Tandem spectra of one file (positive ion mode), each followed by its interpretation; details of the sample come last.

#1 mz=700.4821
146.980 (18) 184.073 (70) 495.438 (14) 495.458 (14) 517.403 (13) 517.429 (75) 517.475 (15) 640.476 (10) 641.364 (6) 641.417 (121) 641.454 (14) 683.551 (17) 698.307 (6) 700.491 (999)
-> A weak lead: PC 28:0, C36H72NO8P, [M+Na]+. RT 5.3 min.
Peak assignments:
700.491 precursor
641.417 C33H63NaO8P+ loss of C3H9N
517.475 C31H66O3P+
495.458 C35H59O+

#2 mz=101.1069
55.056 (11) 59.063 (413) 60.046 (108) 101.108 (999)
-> Ion C5H13N2+, likely [M+H]+ of C5H12N2; structure open. RT 5.1 min.

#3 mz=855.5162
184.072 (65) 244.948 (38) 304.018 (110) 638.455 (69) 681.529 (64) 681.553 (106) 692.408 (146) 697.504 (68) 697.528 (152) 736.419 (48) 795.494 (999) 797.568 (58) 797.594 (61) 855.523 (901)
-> Ion formula probably C44H80KO13+. Another ion of the same compound would help confirm this. RT 5.2 min.

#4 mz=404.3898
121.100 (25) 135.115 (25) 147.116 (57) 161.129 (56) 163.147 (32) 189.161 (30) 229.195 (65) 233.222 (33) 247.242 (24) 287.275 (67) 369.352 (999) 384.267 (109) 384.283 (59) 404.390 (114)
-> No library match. Formula candidates: C27H50NO+ 0.58. The first would be C27H49NO as [M+H]+. Assuming C27H50NO+: assigned ions: 369.352 C27H45+, 147.116 C11H15+. Precursor loses H2O + NH3 to 369.352. RT 6.0 min.

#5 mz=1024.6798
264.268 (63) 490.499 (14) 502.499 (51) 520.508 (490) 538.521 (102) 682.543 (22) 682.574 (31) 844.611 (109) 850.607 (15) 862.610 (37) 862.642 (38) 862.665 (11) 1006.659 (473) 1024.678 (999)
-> The ion is C52H98NO18+. RT 5.7 min.

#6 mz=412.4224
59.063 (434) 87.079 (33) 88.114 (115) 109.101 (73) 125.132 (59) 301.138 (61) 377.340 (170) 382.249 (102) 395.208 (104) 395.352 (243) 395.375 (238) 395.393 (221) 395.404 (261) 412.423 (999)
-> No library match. No confident formula. Fragments with one fitting formula: 125.132 C9H17+, 109.101 C8H13+. RT 5.0 min.

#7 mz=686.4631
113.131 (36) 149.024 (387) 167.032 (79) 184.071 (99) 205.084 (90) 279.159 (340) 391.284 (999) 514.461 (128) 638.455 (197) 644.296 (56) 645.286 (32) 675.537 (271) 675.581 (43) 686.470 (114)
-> Ion formula probably C40H64NO8+. Another ion of the same compound would help confirm this. RT 5.1 min.
Peak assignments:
686.470 precursor
514.461 C34H60NO2+
391.284 C24H39O4+
279.159 C16H23O4+

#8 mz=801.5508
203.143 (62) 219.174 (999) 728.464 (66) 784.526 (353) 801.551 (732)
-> [M+NH4]+ of C48H69N3O6; best candidate, uncertain: Irganox 3114, CC(C)(C)c1cc(Cn2c(=O)n(Cc3cc(C(C)(C)C)c(O)c(C(C)(C)C)c3)c(=O)n(Cc3cc(C(C)(C)C)c(O)c(C(C)(C)C)c3)c2=O)cc(C(C)(C)C)c1O. RT 5.6 min.
Structure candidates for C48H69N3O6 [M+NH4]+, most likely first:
66% Irganox 3114, CC(C)(C)c1cc(Cn2c(=O)n(Cc3cc(C(C)(C)C)c(O)c(C(C)(C)C)c3)c(=O)n(Cc3cc(C(C)(C)C)c(O)c(C(C)(C)C)c3)c2=O)cc(C(C)(C)C)c1O
34% none of these
Peak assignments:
801.551 precursor
784.526 C48H70N3O6+ loss of NH3
728.464 C44H62N3O6+ loss of C4H11N
219.174 C15H23O+
203.143 C14H19O+

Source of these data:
Study design: Untargeted lipidomics compares hepatic lipid profiles of wild type and knockout mice fed a high fat diet for 10 weeks. Each sample pooled liver tissue from three mice of the same group.
Run type: pooled QC
Method: QTOF positive mode
Title: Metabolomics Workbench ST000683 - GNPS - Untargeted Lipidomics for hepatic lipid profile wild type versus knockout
